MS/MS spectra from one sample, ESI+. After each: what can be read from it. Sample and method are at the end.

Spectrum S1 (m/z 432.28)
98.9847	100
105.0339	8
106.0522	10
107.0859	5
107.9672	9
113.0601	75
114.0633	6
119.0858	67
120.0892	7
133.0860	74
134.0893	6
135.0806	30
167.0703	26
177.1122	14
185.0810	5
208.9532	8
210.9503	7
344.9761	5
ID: Fragments with one fitting formula: 119.0858 C9H11+, 113.0601 C6H9O2+, 107.0859 C8H11+. No confident formula. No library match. RT 12.9 min.

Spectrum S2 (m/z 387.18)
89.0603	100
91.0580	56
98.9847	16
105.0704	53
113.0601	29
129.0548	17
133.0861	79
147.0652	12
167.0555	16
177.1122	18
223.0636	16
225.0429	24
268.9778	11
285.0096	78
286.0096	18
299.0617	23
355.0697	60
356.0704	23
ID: Fragments with one fitting formula: 129.0548 C6H9O3+, 113.0601 C6H9O2+, 105.0704 C8H9+, 89.0603 C4H9O2+. Possible markers: 89.0603 (polyethylene glycol unit). No confident formula. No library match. RT 12.9 min.

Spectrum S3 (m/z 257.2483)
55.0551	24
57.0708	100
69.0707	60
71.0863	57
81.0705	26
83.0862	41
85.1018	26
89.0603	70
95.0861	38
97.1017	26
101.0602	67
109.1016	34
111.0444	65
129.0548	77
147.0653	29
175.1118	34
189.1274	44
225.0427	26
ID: Fragments with one fitting formula: 101.0602 C5H9O2+, 97.1017 C7H13+, 89.0603 C4H9O2+, 85.1018 C6H13+, 83.0862 C6H11+, 71.0863 C5H11+, 69.0707 C5H9+. Possible markers: 89.0603 (polyethylene glycol unit). No confident formula. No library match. RT 12.9 min.

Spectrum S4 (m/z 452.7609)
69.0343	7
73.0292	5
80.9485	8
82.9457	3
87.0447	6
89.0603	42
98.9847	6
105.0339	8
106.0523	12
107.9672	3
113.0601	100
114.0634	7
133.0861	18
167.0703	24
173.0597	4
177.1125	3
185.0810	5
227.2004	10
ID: Fragments with one fitting formula: 113.0601 C6H9O2+, 89.0603 C4H9O2+, 87.0447 C4H7O2+, 73.0292 C3H5O2+, 69.0343 C4H5O+. Possible markers: 89.0603 (polyethylene glycol unit). No confident formula. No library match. RT 12.9 min.

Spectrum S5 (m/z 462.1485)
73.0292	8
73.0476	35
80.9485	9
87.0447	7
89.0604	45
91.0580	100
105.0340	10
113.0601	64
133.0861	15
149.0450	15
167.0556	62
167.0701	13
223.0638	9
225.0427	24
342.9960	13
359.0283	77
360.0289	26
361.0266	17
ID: Reads as siloxane background ion. RT 13.0 min.

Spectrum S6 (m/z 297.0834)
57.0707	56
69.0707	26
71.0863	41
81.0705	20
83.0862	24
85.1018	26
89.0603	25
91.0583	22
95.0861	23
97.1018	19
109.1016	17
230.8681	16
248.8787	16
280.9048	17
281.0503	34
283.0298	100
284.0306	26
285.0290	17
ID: Fragments with one fitting formula: 95.0861 C7H11+, 89.0603 C4H9O2+, 85.1018 C6H13+, 83.0862 C6H11+, 81.0705 C6H9+, 71.0863 C5H11+, 69.0707 C5H9+. Possible markers: 89.0603 (polyethylene glycol unit). No confident formula. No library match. RT 13.0 min.

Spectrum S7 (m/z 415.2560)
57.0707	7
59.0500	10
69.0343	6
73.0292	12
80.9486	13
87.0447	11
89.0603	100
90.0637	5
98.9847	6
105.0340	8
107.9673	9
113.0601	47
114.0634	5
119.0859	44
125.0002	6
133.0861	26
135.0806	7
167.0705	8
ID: Fragments with one fitting formula: 135.0806 C9H11O+, 119.0859 C9H11+, 113.0601 C6H9O2+, 89.0603 C4H9O2+, 87.0447 C4H7O2+, 73.0292 C3H5O2+, 69.0343 C4H5O+, 59.0500 C3H7O+. Possible markers: 89.0603 (polyethylene glycol unit). No confident formula. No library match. RT 13.0 min.

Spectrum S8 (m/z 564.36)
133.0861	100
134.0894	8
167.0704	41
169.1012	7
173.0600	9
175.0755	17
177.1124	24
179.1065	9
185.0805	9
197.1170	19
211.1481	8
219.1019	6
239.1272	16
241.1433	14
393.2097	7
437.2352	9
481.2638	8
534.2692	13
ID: No confident formula. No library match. RT 13.0 min.

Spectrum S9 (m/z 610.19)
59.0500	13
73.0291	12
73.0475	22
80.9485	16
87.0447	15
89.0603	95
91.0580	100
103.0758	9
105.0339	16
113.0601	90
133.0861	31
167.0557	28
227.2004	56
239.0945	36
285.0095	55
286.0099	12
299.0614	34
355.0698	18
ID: Fragments with one fitting formula: 113.0601 C6H9O2+, 103.0758 C5H11O2+, 89.0603 C4H9O2+, 87.0447 C4H7O2+, 73.0291 C3H5O2+, 59.0500 C3H7O+. Possible markers: 89.0603 (polyethylene glycol unit). No confident formula. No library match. RT 13.0 min.

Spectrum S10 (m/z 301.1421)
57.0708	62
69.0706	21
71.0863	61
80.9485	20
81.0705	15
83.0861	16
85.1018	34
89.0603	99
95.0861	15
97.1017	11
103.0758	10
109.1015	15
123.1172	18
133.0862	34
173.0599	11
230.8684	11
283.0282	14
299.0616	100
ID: Fragments with one fitting formula: 123.1172 C9H15+, 109.1015 C8H13+, 103.0758 C5H11O2+, 97.1017 C7H13+, 95.0861 C7H11+, 89.0603 C4H9O2+, 85.1018 C6H13+, 83.0861 C6H11+, 81.0705 C6H9+, 71.0863 C5H11+, 69.0706 C5H9+. Possible markers: 89.0603 (polyethylene glycol unit). No confident formula. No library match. RT 13.0 min.

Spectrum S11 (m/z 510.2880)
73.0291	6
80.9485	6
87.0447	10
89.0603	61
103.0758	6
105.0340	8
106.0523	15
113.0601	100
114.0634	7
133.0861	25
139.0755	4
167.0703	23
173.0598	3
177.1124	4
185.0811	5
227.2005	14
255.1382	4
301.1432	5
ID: Fragments with one fitting formula: 113.0601 C6H9O2+, 103.0758 C5H11O2+, 89.0603 C4H9O2+, 87.0447 C4H7O2+, 73.0291 C3H5O2+. Possible markers: 89.0603 (polyethylene glycol unit). No confident formula. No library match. RT 13.0 min.

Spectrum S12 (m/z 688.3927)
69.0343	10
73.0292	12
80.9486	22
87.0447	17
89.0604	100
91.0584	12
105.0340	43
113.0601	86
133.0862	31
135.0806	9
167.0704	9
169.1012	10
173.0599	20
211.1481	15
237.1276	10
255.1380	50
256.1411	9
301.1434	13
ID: Fragments with one fitting formula: 135.0806 C9H11O+, 113.0601 C6H9O2+, 89.0604 C4H9O2+, 87.0447 C4H7O2+, 73.0292 C3H5O2+, 69.0343 C4H5O+. Possible markers: 89.0604 (polyethylene glycol unit). No confident formula. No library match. RT 13.0 min.

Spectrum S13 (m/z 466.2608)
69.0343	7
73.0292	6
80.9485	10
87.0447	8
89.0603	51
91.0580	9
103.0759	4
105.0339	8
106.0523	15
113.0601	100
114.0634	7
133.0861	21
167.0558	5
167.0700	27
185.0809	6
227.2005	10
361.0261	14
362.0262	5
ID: Fragments with one fitting formula: 113.0601 C6H9O2+, 89.0603 C4H9O2+, 87.0447 C4H7O2+, 73.0292 C3H5O2+, 69.0343 C4H5O+. Possible markers: 89.0603 (polyethylene glycol unit). No confident formula. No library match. RT 13.0 min.

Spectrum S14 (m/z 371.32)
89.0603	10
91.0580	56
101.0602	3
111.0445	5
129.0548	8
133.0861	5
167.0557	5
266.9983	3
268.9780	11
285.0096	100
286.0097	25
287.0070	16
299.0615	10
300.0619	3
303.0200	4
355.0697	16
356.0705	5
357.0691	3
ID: Reads as siloxane background ion. RT 13.0 min.

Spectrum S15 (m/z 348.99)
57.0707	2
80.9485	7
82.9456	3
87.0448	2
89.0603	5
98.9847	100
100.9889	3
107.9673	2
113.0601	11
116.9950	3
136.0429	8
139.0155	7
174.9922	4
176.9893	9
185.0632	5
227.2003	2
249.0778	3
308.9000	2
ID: Fragments with one fitting formula: 113.0601 C6H9O2+, 89.0603 C4H9O2+. No confident formula. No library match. RT 13.1 min.

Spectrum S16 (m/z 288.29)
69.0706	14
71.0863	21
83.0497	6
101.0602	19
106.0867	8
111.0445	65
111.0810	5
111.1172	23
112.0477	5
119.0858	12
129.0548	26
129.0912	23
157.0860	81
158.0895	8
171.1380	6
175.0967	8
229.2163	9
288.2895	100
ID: Fragments with one fitting formula: 106.0867 C4H12NO2+, 83.0497 C5H7O+, 71.0863 C5H11+, 69.0706 C5H9+. No confident formula. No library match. RT 13.1 min.

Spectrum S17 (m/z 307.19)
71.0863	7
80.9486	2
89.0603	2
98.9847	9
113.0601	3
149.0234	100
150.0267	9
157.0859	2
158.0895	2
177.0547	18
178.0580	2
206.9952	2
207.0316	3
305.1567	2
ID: Fragments with one fitting formula: 71.0863 C5H11+. No confident formula. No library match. RT 13.1 min.

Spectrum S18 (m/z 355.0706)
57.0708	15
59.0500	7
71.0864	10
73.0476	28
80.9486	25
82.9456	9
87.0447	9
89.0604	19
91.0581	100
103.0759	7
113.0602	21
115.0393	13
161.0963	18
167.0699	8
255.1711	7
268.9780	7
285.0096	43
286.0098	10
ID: Reads as siloxane background ion. RT 13.1 min.

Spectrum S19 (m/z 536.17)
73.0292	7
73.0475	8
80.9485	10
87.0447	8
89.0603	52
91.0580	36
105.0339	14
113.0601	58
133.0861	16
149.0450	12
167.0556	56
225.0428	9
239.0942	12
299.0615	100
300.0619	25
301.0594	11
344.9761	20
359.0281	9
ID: Reads as siloxane background ion. This scan alone may not settle the call. RT 13.1 min.

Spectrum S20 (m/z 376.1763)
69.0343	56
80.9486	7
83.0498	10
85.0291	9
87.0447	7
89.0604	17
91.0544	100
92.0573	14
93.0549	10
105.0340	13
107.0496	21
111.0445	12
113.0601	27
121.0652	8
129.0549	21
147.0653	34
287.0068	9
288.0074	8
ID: Fragments with one fitting formula: 129.0549 C6H9O3+, 121.0652 C8H9O+, 113.0601 C6H9O2+, 111.0445 C6H7O2+, 107.0496 C7H7O+, 93.0549 C3H9O3+, 91.0544 C7H7+, 89.0604 C4H9O2+, 87.0447 C4H7O2+, 85.0291 C4H5O2+, 83.0498 C5H7O+, 69.0343 C4H5O+. Possible markers: 91.0544 (benzyl or tropylium), 89.0604 (polyethylene glycol unit). No confident formula. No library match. RT 13.1 min.

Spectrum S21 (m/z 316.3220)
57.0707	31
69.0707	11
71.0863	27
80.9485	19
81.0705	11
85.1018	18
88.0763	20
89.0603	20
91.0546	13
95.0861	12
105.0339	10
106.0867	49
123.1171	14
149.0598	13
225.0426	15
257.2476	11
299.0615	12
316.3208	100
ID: Fragments with one fitting formula: 106.0867 C4H12NO2+, 95.0861 C7H11+, 91.0546 C7H7+, 89.0603 C4H9O2+, 88.0763 C4H10NO+, 85.1018 C6H13+, 81.0705 C6H9+, 71.0863 C5H11+, 69.0707 C5H9+. Possible markers: 91.0546 (benzyl or tropylium), 89.0603 (polyethylene glycol unit). No confident formula. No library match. RT 13.1 min.

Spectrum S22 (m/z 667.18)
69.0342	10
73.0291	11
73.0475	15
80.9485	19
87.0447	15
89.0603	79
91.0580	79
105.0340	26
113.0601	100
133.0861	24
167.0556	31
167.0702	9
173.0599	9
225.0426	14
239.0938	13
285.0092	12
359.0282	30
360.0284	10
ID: Fragments with one fitting formula: 113.0601 C6H9O2+, 89.0603 C4H9O2+, 87.0447 C4H7O2+, 73.0291 C3H5O2+, 69.0342 C4H5O+. Possible markers: 89.0603 (polyethylene glycol unit). No confident formula. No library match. RT 13.1 min.

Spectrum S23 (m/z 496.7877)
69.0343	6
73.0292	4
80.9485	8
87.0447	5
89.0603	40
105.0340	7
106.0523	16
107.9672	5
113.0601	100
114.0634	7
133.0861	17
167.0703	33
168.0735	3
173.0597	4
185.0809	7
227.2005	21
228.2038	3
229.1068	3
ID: Fragments with one fitting formula: 113.0601 C6H9O2+, 89.0603 C4H9O2+, 87.0447 C4H7O2+, 69.0343 C4H5O+. Possible markers: 89.0603 (polyethylene glycol unit). No confident formula. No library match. RT 13.1 min.

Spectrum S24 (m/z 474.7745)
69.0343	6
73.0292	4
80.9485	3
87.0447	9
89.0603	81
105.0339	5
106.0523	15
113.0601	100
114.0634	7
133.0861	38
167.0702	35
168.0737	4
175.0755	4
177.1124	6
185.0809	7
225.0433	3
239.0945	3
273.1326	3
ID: Fragments with one fitting formula: 113.0601 C6H9O2+, 89.0603 C4H9O2+, 87.0447 C4H7O2+, 69.0343 C4H5O+. Possible markers: 89.0603 (polyethylene glycol unit). No confident formula. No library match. RT 13.1 min.

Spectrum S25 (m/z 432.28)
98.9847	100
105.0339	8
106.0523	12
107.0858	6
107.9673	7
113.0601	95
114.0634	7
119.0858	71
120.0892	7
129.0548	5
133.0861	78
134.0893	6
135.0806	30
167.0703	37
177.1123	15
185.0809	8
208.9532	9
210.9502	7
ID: Fragments with one fitting formula: 119.0858 C9H11+, 113.0601 C6H9O2+, 107.0858 C8H11+. No confident formula. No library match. RT 13.1 min.

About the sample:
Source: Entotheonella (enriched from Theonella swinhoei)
Instrument: Q Exactive
Data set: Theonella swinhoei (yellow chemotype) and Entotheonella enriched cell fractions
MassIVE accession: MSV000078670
